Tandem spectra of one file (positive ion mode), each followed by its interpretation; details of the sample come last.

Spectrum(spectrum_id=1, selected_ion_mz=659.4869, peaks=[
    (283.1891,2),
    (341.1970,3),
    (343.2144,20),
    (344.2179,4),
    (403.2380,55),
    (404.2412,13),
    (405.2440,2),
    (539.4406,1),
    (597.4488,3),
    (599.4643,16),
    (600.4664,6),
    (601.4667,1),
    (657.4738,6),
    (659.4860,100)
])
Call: Ion formula probably C38H68NaO7+. Observed at 598 s.

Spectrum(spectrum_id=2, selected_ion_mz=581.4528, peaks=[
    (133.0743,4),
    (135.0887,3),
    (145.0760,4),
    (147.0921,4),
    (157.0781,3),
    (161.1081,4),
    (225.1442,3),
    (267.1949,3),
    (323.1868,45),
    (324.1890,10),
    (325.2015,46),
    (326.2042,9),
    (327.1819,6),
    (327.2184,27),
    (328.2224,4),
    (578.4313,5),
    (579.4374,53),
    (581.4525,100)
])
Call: By mass alone: 145.0760 C9H9N2+. Formula: undetermined. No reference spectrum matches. Observed at 601 s.

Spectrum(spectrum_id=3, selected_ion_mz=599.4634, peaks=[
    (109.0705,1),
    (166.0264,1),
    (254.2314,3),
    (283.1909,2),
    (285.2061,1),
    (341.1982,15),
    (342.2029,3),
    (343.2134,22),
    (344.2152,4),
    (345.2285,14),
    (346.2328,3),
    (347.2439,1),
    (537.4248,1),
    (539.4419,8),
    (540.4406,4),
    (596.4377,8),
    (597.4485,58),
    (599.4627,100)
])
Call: Precursor loses C2H4O2 to 539.4419. Tentative formulas, best first: C33H63N2O7+, score 0.67. The first would be C33H62N2O7 as [M+H]+. Assuming C33H63N2O7+: main product ions: 539.4419 C31H59N2O5+, 345.2285 C18H33O6+. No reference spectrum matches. Observed at 605 s.

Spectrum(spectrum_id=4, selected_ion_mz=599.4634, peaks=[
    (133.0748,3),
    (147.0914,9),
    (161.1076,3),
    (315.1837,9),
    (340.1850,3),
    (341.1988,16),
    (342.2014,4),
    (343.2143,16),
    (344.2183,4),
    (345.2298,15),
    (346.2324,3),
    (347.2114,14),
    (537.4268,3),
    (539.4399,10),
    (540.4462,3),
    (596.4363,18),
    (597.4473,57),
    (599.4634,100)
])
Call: Precursor loses C2H4O2 to 539.4399. By mass alone: 161.1076 C10H13N2+. Formula: undetermined. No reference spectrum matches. Observed at 608 s.

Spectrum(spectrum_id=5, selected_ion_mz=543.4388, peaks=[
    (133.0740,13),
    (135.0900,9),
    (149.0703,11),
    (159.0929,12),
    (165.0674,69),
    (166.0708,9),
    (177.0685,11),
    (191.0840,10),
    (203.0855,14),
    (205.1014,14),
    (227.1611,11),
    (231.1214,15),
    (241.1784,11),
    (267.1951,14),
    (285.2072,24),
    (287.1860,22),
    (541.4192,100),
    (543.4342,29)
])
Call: Formula: undetermined. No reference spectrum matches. Observed at 610 s.

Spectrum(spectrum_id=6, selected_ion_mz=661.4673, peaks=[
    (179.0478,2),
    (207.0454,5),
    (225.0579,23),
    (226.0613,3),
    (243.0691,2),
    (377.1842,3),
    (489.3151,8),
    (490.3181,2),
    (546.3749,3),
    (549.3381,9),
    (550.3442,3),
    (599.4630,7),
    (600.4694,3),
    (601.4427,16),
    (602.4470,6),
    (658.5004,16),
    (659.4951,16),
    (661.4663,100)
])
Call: Ion formula probably C37H66NaO8+. Observed at 612 s.

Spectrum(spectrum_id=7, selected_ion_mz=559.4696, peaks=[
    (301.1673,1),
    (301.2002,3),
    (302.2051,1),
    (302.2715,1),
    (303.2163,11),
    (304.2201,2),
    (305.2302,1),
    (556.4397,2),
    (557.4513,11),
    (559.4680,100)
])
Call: Tentative formulas, best first: C31H63N2O6+, score 0.21. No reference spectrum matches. Observed at 615 s.

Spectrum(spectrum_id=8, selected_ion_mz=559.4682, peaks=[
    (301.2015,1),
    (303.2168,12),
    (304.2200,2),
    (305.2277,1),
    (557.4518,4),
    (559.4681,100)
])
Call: Tentative formulas, best first: C31H63N2O6+, score 0.19. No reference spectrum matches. Observed at 616 s.

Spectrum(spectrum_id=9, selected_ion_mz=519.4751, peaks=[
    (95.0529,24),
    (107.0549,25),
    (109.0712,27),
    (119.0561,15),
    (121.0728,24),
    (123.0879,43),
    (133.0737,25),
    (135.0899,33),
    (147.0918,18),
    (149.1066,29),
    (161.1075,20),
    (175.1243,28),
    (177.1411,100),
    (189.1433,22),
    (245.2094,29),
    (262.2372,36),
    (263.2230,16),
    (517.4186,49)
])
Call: By mass alone: 161.1075 C10H13N2+. Formula: undetermined. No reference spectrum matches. Observed at 616 s.

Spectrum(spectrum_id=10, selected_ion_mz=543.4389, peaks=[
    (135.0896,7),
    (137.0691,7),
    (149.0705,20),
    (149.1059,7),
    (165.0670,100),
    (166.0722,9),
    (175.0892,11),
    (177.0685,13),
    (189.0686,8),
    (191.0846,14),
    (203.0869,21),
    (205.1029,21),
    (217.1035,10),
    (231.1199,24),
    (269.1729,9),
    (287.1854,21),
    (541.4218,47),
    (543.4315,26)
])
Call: Formula: undetermined. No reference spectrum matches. Observed at 616 s.

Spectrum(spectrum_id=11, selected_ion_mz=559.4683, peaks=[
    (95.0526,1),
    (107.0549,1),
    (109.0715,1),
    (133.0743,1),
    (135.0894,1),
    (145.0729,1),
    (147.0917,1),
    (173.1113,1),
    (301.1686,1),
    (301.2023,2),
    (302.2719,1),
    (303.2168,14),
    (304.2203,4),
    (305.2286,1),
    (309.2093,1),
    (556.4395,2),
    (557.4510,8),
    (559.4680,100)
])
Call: Tentative formulas, best first: C31H63N2O6+, score 0.14. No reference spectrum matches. Observed at 619 s.

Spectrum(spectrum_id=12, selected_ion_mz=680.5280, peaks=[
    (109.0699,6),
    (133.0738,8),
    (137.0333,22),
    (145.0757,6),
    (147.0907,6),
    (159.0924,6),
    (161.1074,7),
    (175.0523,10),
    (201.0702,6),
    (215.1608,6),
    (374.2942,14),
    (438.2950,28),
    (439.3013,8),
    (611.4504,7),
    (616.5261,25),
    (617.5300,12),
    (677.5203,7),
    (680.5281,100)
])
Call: By mass alone: 161.1074 C10H13N2+, 145.0757 C9H9N2+. Formula: undetermined. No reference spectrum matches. Observed at 622 s.

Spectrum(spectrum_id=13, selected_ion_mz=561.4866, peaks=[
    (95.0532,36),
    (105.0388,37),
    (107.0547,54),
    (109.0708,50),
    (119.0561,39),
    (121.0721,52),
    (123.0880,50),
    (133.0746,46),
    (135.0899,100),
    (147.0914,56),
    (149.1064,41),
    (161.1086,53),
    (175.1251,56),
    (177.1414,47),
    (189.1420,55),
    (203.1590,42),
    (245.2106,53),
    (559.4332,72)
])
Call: Formula: undetermined. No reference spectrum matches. Observed at 631 s.

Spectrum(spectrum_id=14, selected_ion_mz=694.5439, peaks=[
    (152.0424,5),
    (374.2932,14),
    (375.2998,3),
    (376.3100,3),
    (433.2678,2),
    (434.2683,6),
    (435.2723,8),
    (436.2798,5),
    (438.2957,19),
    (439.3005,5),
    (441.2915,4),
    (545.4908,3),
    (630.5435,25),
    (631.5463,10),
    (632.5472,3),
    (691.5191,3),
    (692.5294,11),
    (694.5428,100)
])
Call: Reads as inorganic or metal-containing ion. A better scan would help confirm this. (p = 0.78). Observed at 634 s.

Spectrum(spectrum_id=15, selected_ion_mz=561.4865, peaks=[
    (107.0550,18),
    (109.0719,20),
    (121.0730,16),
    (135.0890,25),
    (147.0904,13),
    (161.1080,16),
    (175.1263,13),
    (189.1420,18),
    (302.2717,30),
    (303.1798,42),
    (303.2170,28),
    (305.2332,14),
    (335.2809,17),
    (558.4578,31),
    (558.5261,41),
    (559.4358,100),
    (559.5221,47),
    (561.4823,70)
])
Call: Formula: undetermined. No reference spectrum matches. Observed at 634 s.

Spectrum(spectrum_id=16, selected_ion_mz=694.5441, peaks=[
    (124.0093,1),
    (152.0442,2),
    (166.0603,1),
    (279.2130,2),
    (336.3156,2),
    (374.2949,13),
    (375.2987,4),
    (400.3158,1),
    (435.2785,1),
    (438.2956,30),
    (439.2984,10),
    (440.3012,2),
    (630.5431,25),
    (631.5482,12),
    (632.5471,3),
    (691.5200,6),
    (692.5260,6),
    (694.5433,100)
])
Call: Reads as inorganic or metal-containing ion. A better scan would help confirm this. (p = 0.78). Observed at 638 s.

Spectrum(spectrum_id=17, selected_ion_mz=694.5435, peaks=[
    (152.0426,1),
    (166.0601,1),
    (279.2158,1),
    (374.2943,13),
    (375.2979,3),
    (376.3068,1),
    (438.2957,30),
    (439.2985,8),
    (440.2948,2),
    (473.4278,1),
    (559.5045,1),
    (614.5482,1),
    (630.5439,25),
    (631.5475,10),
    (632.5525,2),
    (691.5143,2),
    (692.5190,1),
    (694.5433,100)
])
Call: Reads as inorganic or metal-containing ion. A better scan would help confirm this. (p = 0.78). Observed at 640 s.

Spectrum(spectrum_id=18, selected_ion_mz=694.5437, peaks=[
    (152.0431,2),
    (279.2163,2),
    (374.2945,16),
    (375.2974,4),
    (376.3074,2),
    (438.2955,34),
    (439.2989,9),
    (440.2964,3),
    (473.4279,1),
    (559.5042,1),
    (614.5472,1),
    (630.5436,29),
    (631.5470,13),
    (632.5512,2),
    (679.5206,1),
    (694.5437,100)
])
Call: Reads as inorganic or metal-containing ion. A better scan would help confirm this. (p = 0.78). Observed at 641 s.

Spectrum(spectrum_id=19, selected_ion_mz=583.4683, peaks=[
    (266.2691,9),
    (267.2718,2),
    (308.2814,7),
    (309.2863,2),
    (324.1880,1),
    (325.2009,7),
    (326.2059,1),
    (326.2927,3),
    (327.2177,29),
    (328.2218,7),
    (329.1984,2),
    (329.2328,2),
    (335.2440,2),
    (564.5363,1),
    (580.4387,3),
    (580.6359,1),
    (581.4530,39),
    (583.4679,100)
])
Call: Tentative formulas, best first: C33H63N2O6+, score 0.52. The first would be C33H62N2O6 as [M+H]+. Assuming C33H63N2O6+: assigned ions: 329.2328 C18H33O5+, 327.2177 C18H31O5+, 325.2009 C18H29O5+. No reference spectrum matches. Observed at 645 s.

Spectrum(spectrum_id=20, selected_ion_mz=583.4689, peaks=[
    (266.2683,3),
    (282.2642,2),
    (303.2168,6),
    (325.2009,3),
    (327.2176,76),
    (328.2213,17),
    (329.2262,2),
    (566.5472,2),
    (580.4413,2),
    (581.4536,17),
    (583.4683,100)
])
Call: Tentative formulas, best first: C33H63N2O6+, score 0.67. Assuming C33H63N2O6+: peaks explained: 327.2176 C18H31O5+, 325.2009 C18H29O5+, 303.2168 C16H31O5+. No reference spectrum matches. Observed at 652 s.

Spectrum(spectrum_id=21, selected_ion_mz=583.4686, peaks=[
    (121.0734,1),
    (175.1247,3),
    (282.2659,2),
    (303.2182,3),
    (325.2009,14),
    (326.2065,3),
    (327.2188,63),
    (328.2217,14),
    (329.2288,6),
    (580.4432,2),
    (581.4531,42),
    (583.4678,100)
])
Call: Tentative formulas, best first: C33H63N2O6+, score 0.47. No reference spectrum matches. Observed at 654 s.

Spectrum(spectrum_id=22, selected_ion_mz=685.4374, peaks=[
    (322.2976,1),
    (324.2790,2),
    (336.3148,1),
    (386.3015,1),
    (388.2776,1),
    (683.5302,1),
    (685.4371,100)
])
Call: The ion is C42H63NaO4P+. This ion alone may not settle the call. Observed at 659 s.

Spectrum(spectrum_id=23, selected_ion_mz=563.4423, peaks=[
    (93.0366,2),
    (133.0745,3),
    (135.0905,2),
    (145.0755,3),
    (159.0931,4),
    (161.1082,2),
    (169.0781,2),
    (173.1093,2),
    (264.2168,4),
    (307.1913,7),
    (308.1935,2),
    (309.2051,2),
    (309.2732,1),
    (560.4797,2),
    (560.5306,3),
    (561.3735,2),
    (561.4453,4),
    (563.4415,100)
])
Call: By mass alone: 145.0755 C9H9N2+. Formula: undetermined. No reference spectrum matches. Observed at 662 s.

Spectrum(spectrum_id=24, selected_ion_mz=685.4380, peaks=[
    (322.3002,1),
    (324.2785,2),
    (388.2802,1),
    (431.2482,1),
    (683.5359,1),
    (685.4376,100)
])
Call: [M+Na]+ of C42H63O4P; a weak lead is Tris(2,4-di-tert-butylphenyl)phosphate, CC(C)(C)c1ccc(OP(=O)(Oc2ccc(C(C)(C)C)cc2C(C)(C)C)Oc2ccc(C(C)(C)C)cc2C(C)(C)C)c(C(C)(C)C)c1 or something close to it. This ion alone may not settle the call. (p = 0.56). Observed at 663 s.

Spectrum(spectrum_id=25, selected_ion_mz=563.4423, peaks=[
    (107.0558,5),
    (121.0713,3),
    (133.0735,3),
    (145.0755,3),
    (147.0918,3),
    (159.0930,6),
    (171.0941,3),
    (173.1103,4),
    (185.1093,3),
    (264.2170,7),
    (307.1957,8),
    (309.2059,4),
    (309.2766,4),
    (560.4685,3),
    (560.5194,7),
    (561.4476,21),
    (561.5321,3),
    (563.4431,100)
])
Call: By mass alone: 145.0755 C9H9N2+. Formula: undetermined. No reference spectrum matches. Observed at 663 s.

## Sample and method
Organism: Sarcophyton glaucum
MS platform: maXis
Study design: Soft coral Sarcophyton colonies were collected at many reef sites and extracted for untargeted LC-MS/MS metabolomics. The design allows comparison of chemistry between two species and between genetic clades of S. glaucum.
Sample: latitude and longitude as deposited: 7.27 N, 134.53 E; genotype: clade F; material: soft coral tissue, dried; extract: dichloromethane-methanol (1:1); method: C18 reverse phase, ESI positive, maXis
Title: Sarcophyton coral samples from Palau
